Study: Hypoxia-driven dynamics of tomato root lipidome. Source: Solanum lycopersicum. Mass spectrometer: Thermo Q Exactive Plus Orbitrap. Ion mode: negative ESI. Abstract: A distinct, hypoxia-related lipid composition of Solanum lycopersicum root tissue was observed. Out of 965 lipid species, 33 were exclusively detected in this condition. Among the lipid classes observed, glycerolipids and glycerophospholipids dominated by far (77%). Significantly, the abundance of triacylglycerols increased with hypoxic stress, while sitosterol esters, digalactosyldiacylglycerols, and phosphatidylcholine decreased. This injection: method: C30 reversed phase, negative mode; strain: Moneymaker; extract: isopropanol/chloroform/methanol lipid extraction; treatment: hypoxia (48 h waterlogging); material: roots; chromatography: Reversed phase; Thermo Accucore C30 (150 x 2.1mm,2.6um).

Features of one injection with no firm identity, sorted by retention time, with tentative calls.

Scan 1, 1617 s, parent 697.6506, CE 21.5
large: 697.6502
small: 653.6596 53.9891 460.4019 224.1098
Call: Ion formula probably C47H85O3-. A better scan would help confirm this. Confidence 0.80.
Peak formulas, by exact mass: 697.6502 C47H85O3- precursor | 653.6596 C46H85O-

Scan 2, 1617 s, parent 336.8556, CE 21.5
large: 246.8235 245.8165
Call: Reads as inorganic or metal-containing ion. A better scan would help confirm this. Confidence 0.78.

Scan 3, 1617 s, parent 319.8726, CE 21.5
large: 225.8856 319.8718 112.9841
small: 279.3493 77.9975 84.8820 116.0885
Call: Reads as inorganic or metal-containing ion. Confidence 0.65.

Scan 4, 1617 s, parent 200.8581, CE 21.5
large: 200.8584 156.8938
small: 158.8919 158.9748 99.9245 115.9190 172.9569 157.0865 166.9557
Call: Reads as inorganic or metal-containing ion. Confidence 0.80.

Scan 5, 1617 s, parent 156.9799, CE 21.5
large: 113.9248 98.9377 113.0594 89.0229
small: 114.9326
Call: Reads as inorganic or metal-containing ion. Confidence 0.80.

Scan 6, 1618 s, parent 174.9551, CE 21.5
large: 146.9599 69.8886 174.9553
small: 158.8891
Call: Reads as inorganic or metal-containing ion. A better scan would help confirm this. Confidence 0.78.

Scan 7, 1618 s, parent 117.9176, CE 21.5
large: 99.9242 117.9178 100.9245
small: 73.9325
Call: Reads as inorganic or metal-containing ion. A better scan would help confirm this. Confidence 0.78. The spectrum may be mixed.

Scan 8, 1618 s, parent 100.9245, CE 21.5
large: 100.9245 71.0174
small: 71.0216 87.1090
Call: Reads as inorganic or metal-containing ion. A better scan would help confirm this. Confidence 0.78. The spectrum may be mixed.
